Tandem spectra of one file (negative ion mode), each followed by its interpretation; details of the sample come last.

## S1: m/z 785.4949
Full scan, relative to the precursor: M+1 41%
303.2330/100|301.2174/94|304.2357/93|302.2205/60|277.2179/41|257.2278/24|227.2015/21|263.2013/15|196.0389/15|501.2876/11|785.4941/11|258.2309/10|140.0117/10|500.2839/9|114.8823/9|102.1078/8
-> [M-H]- of PE 40:9, C45H72NO8P. The selected precursor is its M+1 isotope peak. Elutes at 464 s. Energy setting: 30.

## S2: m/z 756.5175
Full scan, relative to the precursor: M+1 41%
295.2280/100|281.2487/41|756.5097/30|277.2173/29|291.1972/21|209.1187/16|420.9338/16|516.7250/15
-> Likely formula C41H76NO9P ([M-H]-, ion C41H75NO9P-). Likely class: Glycerophospholipids. Elutes at 464 s. Energy setting: 30.
Fragment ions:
209.1187 = C12H17O3-
277.2173 = C18H29O2-
281.2487 = C18H33O2-
291.1972 = C18H27O3-
295.2280 = C18H31O3-
756.5097 = C41H75NO9P- (precursor)

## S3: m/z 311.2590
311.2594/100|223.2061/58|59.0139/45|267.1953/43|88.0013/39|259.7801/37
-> Ion formula C19H35O3-; adduct and structure open. The spectrum may be mixed. Elutes at 464 s. Energy setting: 30.

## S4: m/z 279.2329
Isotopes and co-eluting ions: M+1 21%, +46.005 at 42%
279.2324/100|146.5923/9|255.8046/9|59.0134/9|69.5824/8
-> Ion formula C18H31O2-; adduct and structure open. Another ion of the same compound would help confirm this. Elutes at 465 s. Energy setting: 30.

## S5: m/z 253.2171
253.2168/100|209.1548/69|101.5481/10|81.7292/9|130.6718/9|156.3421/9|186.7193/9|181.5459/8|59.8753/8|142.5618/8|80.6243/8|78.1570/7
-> Ion formula C16H29O2-; adduct and structure open. This scan alone may not settle the call. The spectrum may be mixed. Elutes at 465 s. Energy setting: 30.

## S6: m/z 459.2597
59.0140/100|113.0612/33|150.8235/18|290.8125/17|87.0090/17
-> Tentative composition C23H39O9-. This scan alone may not settle the call. The spectrum may be mixed. Elutes at 465 s. Energy setting: 30.
Fragment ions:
59.0140 = C2H3O2-
87.0090 = C3H3O3-
113.0612 = C6H9O2-

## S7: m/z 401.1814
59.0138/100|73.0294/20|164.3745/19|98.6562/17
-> Ion formula C19H29O9-; adduct and structure open. This scan alone may not settle the call. The spectrum may be mixed. Elutes at 465 s. Energy setting: 30.
Fragment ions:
59.0138 = C2H3O2-
73.0294 = C3H5O2-

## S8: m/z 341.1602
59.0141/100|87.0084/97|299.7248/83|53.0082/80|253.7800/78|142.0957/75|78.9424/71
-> Tentative composition C17H25O7-. The spectrum may be mixed. Elutes at 465 s. Energy setting: 30.

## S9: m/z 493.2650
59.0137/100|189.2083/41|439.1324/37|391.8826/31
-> Tentative composition C23H41O11-. Another ion of the same compound would help confirm this. Much of the strong signal is not assigned to this ion. The spectrum may be mixed. Elutes at 465 s. Energy setting: 30.

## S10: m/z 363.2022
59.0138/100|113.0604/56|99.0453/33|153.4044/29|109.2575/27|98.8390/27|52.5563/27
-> Tentative composition C17H31O8-. The spectrum may be mixed. Elutes at 466 s. Energy setting: 30.
Fragment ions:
59.0138 = C2H3O2-
99.0453 = C5H7O2-
113.0604 = C6H9O2-

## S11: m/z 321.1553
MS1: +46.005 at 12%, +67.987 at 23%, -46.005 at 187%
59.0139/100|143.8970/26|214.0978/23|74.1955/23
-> Tentative composition C14H25O8-. Elutes at 466 s. Energy setting: 30.
Fragment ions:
59.0139 = C2H3O2-

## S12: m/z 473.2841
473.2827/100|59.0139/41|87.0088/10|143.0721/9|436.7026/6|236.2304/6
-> No confident match or formula. The spectrum may be mixed. Elutes at 466 s. Energy setting: 30.

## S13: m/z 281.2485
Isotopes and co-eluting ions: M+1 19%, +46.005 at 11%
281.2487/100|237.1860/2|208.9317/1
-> Tentative composition C18H33O2-. This scan alone may not settle the call. Elutes at 466 s. Energy setting: 30.
Fragment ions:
237.1860 = C15H25O2-
281.2487 = C18H33O2- (precursor)

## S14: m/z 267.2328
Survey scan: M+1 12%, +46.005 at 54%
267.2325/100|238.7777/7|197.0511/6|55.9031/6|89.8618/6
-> Ion formula C17H31O2-; adduct and structure open. This scan alone may not settle the call. Elutes at 466 s. Energy setting: 30.

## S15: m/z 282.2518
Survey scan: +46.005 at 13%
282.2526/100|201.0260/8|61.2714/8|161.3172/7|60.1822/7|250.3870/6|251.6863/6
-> Tentative composition C18H33O2-. The selected precursor is its M+1 isotope peak. Elutes at 466 s. Energy setting: 30.

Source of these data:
Acquired on: Thermo Orbitrap ID-X Tribrid
Preparation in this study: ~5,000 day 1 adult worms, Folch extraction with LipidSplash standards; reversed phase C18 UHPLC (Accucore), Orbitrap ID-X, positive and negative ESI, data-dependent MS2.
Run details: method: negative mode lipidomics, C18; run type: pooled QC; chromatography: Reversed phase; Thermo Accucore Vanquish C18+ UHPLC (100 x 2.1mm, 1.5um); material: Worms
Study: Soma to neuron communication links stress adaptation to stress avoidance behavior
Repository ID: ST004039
